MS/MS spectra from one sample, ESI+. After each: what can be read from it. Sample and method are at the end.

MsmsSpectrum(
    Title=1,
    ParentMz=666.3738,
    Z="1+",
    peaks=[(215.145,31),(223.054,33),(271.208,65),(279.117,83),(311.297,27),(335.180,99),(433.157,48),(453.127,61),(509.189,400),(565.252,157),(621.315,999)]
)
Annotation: Losses from the precursor: C2H7N to 621.315. Tentative formulas, best first: C35H58NO7P2+ (100% of fragment height). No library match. Retention time: 34.0 min.

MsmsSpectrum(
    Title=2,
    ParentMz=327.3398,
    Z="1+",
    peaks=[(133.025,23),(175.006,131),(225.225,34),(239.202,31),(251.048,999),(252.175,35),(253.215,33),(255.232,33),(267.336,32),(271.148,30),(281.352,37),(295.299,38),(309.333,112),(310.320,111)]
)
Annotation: The ion is C20H43N2O+. This scan alone may not settle the call. Much of the strong signal is not assigned to this ion. Retention time: 34.3 min.

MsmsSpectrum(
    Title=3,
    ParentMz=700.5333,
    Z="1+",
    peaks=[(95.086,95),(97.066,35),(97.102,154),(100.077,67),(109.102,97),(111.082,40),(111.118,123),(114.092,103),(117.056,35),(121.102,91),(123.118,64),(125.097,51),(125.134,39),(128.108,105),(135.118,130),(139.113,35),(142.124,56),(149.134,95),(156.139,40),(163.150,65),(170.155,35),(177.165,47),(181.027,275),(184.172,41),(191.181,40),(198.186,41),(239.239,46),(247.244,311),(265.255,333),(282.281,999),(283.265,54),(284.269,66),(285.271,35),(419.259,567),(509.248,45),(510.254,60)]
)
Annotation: Tentative formulas, best first: C39H75NO7P+ (94% of fragment height). The first would be C39H74NO7P as [M+H]+. If C39H75NO7P+: fragment formulas: 419.259 C21H40O6P+, 283.265 C18H35O2+, 282.281 C18H36NO+, 265.255 C18H33O+, 247.244 C18H31+, 239.239 C16H31O+, 198.186 C12H24NO+, 191.181 C14H23+, 184.172 C11H22NO+, 181.027 C5H10O5P+, 177.165 C13H21+, 163.150 C12H19+, 156.139 C9H18NO+, 149.134 C11H17+, 142.124 C8H16NO+, 135.118 C10H15+, 128.108 C7H14NO+, 125.097 C8H13O+, 123.118 C9H15+, 121.102 C9H13+, 114.092 C6H12NO+, 111.118 C8H15+, 109.102 C8H13+, 100.077 C5H10NO+, 97.102 C7H13+, 95.086 C7H11+. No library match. Retention time: 34.3 min.

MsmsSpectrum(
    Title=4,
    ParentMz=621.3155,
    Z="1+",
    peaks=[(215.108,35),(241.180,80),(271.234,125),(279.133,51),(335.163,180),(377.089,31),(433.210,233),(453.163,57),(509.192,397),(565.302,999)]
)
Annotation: The ion is C33H51O7P2+. This scan alone may not settle the call. Much of the strong signal is not assigned to this ion. Retention time: 34.5 min.

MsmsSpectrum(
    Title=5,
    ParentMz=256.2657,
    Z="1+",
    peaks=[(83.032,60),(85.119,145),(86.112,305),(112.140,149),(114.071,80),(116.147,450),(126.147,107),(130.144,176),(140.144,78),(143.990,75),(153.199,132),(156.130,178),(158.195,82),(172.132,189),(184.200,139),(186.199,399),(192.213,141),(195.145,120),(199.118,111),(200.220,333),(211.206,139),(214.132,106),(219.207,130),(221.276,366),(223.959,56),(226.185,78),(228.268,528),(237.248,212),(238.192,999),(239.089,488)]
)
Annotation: Best ion formula, uncertain: C16H34NO+. Retention time: 34.6 min.

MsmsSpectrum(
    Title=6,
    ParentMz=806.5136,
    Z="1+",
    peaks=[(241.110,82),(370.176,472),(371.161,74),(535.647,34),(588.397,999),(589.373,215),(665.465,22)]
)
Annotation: Ion C48H69N3NaO6+, likely [M+Na]+ of C48H69N3O6; structure open. Class: Benzene and substituted derivatives. This scan alone may not settle the call. Retention time: 34.7 min.
Peaks:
589.373 C41H49O3+
588.397 C38H51N3NaO+
371.161 C18H24N2NaO5+
370.176 C18H25N3NaO4+
Ranked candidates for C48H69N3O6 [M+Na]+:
Irganox 3114, CC(C)(C)c1cc(Cn2c(=O)n(Cc3cc(C(C)(C)C)c(O)c(C(C)(C)C)c3)c(=O)n(Cc3cc(C(C)(C)C)c(O)c(C(C)(C)C)c3)c2=O)cc(C(C)(C)C)c1O, p=30%
other, p=70%

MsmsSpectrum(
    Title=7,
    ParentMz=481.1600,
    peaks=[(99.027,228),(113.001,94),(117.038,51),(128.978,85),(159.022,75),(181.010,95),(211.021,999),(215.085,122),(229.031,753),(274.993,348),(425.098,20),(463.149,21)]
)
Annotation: Tentative formulas, best first: C27H26N2NaO3S+ (100% of fragment height). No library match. Retention time: 34.8 min.

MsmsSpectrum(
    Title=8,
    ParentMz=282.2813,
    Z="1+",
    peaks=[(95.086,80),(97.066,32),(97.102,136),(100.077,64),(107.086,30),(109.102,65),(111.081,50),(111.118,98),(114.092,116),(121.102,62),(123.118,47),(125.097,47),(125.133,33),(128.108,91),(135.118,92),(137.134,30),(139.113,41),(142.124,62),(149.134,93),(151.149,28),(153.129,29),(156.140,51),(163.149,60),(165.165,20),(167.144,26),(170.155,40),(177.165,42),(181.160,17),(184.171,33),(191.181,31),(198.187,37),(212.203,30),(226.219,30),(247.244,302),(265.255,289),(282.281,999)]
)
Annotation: Tentatively the lipid FA 18:1 amide (C18H35NO, [M+H]+). Retention time: 34.9 min.
Peaks:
282.281 precursor
265.255 C18H33O+
247.244 C18H31+
226.219 C14H28NO+
212.203 C13H26NO+
198.187 C12H24NO+
184.171 C11H22NO+
181.160 C12H21O+
170.155 C10H20NO+
167.144 C11H19O+
165.165 C12H21+
156.140 C9H18NO+
153.129 C10H17O+
151.149 C11H19+
149.134 C11H17+
142.124 C8H16NO+
139.113 C9H15O+
137.134 C10H17+
135.118 C10H15+
128.108 C7H14NO+
125.133 C9H17+
125.097 C8H13O+
123.118 C9H15+
121.102 C9H13+
114.092 C6H12NO+
111.118 C8H15+
111.081 C7H11O+
109.102 C8H13+
107.086 C8H11+
100.077 C5H10NO+
97.102 C7H13+
97.066 C6H9O+
95.086 C7H11+

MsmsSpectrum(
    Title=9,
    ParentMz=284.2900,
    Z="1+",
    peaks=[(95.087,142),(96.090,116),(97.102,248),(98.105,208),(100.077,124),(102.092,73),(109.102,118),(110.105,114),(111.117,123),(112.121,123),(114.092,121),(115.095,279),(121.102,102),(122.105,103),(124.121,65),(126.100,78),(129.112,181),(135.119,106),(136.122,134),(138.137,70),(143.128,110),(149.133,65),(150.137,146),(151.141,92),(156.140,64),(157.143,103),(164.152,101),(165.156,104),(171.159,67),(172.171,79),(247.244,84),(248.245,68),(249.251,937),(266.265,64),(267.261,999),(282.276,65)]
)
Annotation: No confident formula. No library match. Retention time: 35.0 min.

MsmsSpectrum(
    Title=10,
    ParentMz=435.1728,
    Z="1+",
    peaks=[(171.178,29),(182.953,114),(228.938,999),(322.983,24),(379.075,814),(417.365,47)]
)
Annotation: Best ion formula, uncertain: C19H33O7P2+. This scan alone may not settle the call. Much of the strong signal is not assigned to this ion. Retention time: 35.1 min.

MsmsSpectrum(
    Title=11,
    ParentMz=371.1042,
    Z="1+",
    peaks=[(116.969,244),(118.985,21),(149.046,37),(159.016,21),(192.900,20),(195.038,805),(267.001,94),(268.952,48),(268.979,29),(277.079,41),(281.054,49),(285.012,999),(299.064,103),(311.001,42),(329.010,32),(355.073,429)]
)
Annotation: Likely siloxane background ion. Retention time: 35.2 min.

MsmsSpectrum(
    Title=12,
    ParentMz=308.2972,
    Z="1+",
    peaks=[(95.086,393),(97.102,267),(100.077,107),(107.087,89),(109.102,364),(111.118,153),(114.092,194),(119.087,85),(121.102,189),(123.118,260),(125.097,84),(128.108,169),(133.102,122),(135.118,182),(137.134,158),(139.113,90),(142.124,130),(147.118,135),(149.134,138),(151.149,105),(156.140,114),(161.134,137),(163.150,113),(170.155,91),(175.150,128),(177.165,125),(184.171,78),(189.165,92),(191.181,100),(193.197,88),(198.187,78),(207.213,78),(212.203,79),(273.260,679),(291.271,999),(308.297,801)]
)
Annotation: Probably FA 20:2 amide, C20H37NO, as [M+H]+. Retention time: 35.2 min.
Peaks:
308.297 precursor
291.271 C20H35O+
273.260 C20H33+
212.203 C13H26NO+
207.213 C15H27+
198.187 C12H24NO+
193.197 C14H25+
191.181 C14H23+
184.171 C11H22NO+
177.165 C13H21+
170.155 C10H20NO+
163.150 C12H19+
161.134 C12H17+
156.140 C9H18NO+
151.149 C11H19+
149.134 C11H17+
147.118 C11H15+
142.124 C8H16NO+
139.113 C9H15O+
137.134 C10H17+
135.118 C10H15+
133.102 C10H13+
128.108 C7H14NO+
125.097 C8H13O+
123.118 C9H15+
121.102 C9H13+
119.087 C9H11+
114.092 C6H12NO+
111.118 C8H15+
109.102 C8H13+
107.087 C8H11+
100.077 C5H10NO+
97.102 C7H13+
95.086 C7H11+

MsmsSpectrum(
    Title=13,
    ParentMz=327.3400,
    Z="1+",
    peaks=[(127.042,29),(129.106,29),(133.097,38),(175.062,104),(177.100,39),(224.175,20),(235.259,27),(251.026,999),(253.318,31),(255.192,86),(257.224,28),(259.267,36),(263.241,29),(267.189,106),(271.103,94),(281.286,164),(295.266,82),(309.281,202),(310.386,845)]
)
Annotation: The ion is C20H43N2O+. This scan alone may not settle the call. Much of the strong signal is not assigned to this ion. Retention time: 35.4 min.

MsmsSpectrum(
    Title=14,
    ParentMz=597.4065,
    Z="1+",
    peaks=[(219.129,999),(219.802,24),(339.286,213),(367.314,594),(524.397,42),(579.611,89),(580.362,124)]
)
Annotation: Best ion formula, uncertain: C34H53N4O5+. This ion alone may not settle the call. Much of the strong signal is not assigned to this ion. Retention time: 35.4 min.

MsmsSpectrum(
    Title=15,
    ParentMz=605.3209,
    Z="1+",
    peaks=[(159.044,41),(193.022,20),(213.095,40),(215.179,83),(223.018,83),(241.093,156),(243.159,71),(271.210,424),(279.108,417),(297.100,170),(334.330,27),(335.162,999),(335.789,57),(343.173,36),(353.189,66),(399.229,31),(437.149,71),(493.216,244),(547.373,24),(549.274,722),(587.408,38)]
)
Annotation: The ion is C33H51O6P2+. This scan alone may not settle the call. Retention time: 35.4 min.

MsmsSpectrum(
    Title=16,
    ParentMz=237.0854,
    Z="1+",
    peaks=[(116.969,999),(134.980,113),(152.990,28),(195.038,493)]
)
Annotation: Probably not a sample metabolite as such: calcium adduct ion, CaC8H21O3S+. Retention time: 35.4 min.

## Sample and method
Organism or sample type: Mus musculus
Instrument: LTQ Orbitrap Velos
Preparation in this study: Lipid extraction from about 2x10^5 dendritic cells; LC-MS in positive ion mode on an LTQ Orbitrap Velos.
Sample metadata: treatment: West Nile virus wild type (WNV-NY); material: dendritic cells; time: 24 h; method: lipidomics, positive mode, LTQ Orbitrap Velos
Dataset: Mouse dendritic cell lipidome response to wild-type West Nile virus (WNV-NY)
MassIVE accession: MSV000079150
